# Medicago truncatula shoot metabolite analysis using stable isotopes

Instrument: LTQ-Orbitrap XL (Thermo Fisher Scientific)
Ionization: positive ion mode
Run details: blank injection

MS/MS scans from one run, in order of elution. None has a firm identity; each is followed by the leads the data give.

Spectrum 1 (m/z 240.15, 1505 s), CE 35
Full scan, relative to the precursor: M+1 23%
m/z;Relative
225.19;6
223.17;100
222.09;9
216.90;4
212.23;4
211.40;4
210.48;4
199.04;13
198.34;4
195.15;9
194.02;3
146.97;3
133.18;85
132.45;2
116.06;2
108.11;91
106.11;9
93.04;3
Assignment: Tentative composition C15H18N3+. The call may need more than this one scan.

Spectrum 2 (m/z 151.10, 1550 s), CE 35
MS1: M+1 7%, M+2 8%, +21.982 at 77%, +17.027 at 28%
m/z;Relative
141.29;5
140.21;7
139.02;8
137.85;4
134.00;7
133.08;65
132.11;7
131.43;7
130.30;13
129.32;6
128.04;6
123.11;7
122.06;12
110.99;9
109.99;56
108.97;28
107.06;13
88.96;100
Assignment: Tentative composition C6H15O4+. The call may need more than this one scan.

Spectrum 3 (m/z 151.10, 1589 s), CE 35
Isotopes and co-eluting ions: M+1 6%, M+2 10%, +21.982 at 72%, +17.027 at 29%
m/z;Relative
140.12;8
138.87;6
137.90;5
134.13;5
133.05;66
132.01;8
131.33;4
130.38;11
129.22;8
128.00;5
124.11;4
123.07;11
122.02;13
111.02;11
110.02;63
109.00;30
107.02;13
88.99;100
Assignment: Tentative composition C6H15O4+. The call may need more than this one scan.

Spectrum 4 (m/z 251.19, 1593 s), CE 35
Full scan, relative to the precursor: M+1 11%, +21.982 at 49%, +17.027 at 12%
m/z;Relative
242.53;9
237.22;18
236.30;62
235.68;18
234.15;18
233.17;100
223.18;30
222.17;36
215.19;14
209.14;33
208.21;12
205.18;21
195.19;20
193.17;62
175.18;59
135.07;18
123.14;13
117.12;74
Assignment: Tentative composition C12H27O5+. The call may need more than this one scan.

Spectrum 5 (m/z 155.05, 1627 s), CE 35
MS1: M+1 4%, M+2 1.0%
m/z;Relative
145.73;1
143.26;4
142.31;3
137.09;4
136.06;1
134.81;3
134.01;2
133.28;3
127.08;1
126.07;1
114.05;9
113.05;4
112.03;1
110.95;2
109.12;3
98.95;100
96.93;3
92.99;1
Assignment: Tentative composition C4H12O4P+. The call may need more than this one scan.

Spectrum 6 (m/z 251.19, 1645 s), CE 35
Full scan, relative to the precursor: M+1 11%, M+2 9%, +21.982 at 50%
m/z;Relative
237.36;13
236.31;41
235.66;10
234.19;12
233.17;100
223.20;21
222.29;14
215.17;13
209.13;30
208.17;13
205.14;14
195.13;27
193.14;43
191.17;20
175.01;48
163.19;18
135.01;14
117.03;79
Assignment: Tentative composition C12H27O5+. The call may need more than this one scan.

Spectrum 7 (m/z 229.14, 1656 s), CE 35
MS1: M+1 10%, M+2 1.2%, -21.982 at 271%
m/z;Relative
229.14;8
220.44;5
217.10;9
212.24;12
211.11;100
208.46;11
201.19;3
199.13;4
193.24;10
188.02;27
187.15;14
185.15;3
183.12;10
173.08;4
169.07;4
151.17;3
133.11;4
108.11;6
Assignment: Tentative composition C12H21O4+. The call may need more than this one scan.

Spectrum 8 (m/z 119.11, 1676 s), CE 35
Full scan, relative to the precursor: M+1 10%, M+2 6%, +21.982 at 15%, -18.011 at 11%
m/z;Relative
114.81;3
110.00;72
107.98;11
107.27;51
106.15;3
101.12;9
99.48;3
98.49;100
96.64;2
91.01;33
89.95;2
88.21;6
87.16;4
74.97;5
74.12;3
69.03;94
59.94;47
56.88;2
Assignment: Tentative composition C6H15O2+. The call may need more than this one scan.
